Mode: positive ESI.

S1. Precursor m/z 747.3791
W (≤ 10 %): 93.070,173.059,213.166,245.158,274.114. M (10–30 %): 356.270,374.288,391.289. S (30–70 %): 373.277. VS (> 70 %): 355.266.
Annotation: Likely formula C36H58O16 ([M+H]+, ion C36H59O16+). Class: Steroids and steroid derivatives. A better scan would help confirm this. Estimated probability 0.82. tR 3.3 min.
Annotated peaks: 93.070 = C7H9+; 355.266 = C24H35O2+; 373.277 = C24H37O3+
Ranked candidates for C36H58O16 [M+H]+: CC(CCC(=O)O)C1CCC2C3C(O)CC4CC(OC5OC(C(=O)O)C(OC6OC(CO)C(O)C(O)C6O)C(O)C5O)CCC4(C)C3CC(O)C12C (in silico) 7%; CC(CCC(=O)O)C1CCC2C3C(O)CC4CC(OC5OC(C(=O)O)C(O)C(OC6OC(CO)C(O)C(O)C6O)C5O)CCC4(C)C3CC(O)C12C (in silico) 5%; not listed 88%

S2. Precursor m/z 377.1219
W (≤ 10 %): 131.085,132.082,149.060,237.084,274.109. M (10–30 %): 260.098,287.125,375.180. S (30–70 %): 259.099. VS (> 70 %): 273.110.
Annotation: Best ion formula, uncertain: C17H22NaO8+. Estimated probability 0.80. tR 3.3 min.
Annotated peaks: 149.060 = C9H9O2+; 259.099 = C15H15O4+; 273.110 = C14H18NaO4+; 287.125 = C15H20NaO4+

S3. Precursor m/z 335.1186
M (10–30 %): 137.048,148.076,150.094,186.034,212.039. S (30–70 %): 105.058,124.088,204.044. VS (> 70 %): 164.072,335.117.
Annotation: Likely formula C15H18N4O3S ([M+H]+, ion C15H19N4O3S+). Class: Benzene and substituted derivatives. Estimated probability 0.77. tR 3.0 min.
Annotated peaks: 105.058 = C7H7N+•; 124.088 = C6H10N3+; 137.048 = C7H7NO2+•; 148.076 = C9H10NO+; 164.072 = C9H10NO2+; 212.039 = C9H10NO3S+; 335.117 = C15H19N4O3S+ precursor

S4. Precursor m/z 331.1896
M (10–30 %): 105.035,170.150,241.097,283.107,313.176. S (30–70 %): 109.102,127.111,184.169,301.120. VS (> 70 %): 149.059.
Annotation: Best ion formula, uncertain: C15H27N2O6+. A better scan would help confirm this. tR 3.1 min.

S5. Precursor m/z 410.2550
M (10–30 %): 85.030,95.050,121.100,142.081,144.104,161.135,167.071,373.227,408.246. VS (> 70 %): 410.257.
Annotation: Best ion formula, uncertain: C22H36NO6+. tR 3.3 min.

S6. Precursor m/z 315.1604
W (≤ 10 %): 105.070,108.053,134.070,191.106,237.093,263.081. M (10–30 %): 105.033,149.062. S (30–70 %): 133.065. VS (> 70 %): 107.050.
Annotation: Tentatively Platyphyllonol, O=C(CCc1ccc(O)cc1)CC(O)CCc1ccc(O)cc1 or a related isomer (C19H22O4, [M+H]+). Class: Diarylheptanoids. Estimated probability 0.65. tR 3.0 min.
Annotated peaks: 105.033 = C7H5O+; 105.070 = C8H9+; 107.050 = C7H7O+; 133.065 = C9H9O+; 237.093 = C16H13O2+
Ranked candidates for C19H22O4 [M+H]+: Platyphyllonol, O=C(CCc1ccc(O)cc1)CC(O)CCc1ccc(O)cc1 35%; not listed 65%

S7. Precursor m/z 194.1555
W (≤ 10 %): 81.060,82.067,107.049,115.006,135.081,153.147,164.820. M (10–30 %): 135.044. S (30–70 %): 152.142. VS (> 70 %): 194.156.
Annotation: Losses from the precursor: C3H9N to 135.081. tR 3.1 min.

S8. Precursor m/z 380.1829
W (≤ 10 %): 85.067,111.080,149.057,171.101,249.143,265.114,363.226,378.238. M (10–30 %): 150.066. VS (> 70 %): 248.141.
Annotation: Best ion formula, uncertain: C18H26N3O6+. Estimated probability 0.59. tR 3.0 min.
Annotated peaks: 111.080 = C7H11O+; 149.057 = C4H9N2O4+; 171.101 = C9H15O3+; 248.141 = C13H18N3O2+

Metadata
Organism: Homo sapiens
MS platform: maXis
Clinical group: rotavirus vaccine responder
Extract: 90% ethanol
Cesarean delivery: No
Treatment: antibiotic use: Never
Material: stool
Title: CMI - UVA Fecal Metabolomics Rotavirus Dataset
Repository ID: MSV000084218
